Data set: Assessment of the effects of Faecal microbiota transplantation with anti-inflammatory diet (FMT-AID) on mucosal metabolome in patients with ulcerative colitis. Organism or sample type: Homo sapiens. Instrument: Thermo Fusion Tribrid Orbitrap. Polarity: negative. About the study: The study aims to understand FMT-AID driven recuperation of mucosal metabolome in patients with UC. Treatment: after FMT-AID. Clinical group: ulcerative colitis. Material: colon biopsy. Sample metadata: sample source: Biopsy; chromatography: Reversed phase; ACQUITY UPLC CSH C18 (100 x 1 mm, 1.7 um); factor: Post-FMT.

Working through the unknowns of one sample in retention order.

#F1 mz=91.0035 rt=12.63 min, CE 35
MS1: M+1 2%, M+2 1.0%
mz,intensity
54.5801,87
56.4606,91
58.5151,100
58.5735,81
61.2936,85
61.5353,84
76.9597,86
Ion formula probably C2H3O4-. Possibly formed in the source. Much of the strong signal is not assigned to this ion.

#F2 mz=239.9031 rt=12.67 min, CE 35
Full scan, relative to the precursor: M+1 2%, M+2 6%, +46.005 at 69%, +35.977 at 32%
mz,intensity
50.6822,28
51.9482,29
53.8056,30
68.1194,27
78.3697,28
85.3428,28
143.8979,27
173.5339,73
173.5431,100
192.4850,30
Reads as inorganic or metal-containing ion. This scan alone may not settle the call.

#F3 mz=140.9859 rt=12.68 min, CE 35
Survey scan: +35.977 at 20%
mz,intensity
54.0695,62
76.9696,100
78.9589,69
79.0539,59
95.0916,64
Reads as inorganic or metal-containing ion. This scan alone may not settle the call.

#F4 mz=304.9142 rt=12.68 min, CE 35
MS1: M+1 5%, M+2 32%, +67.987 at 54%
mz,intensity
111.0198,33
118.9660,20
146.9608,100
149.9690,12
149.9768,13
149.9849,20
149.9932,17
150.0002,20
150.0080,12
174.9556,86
Reads as inorganic or metal-containing ion.

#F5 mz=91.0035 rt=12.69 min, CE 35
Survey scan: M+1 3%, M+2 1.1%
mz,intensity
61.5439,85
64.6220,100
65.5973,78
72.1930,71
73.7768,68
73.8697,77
Ion formula probably C2H3O4-. Possibly formed in the source. Much of the strong signal is not assigned to this ion.

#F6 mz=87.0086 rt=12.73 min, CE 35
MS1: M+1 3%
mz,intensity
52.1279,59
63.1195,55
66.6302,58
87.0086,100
Ion formula C3H3O3-; adduct and structure open. Possibly formed in the source. Much of the strong signal is not assigned to this ion.

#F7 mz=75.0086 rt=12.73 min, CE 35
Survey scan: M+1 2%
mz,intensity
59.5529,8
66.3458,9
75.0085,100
Ion formula C2H3O3-; adduct and structure open. This scan alone may not settle the call.

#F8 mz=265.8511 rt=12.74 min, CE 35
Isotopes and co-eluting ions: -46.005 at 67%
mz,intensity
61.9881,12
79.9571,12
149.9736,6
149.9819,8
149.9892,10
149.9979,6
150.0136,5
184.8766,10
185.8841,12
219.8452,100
Reads as inorganic or metal-containing ion.

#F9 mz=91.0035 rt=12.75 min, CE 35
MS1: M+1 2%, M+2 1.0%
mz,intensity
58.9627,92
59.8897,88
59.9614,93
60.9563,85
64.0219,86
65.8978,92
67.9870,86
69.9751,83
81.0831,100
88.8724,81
Reads as inorganic or metal-containing ion.

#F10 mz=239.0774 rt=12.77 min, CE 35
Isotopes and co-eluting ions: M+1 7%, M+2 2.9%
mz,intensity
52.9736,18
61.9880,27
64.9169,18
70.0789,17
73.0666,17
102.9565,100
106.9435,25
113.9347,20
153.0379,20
Ion formula probably C8H15O8-. This scan alone may not settle the call. Much of the strong signal is not assigned to this ion.

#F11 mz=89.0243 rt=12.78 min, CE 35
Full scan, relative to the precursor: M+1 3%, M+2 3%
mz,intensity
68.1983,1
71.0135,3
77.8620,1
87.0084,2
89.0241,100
Ion formula C3H5O3-; adduct and structure open. This scan alone may not settle the call.

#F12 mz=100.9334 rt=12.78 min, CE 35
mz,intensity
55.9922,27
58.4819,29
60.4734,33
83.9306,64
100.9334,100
Reads as inorganic or metal-containing ion.

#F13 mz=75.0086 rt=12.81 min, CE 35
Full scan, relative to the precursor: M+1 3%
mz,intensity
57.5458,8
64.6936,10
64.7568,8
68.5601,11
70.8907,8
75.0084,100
Ion formula C2H3O3-; adduct and structure open. This scan alone may not settle the call.

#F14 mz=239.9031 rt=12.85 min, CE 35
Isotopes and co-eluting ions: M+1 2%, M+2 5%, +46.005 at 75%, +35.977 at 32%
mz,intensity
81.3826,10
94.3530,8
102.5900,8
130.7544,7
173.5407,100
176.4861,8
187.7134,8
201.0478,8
Likely iron adduct ion: FeC3H4O7S-. This scan alone may not settle the call.

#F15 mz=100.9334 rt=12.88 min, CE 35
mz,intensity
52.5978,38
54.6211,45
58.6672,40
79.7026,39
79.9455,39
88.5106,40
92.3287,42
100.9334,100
Reads as inorganic or metal-containing ion. This scan alone may not settle the call.
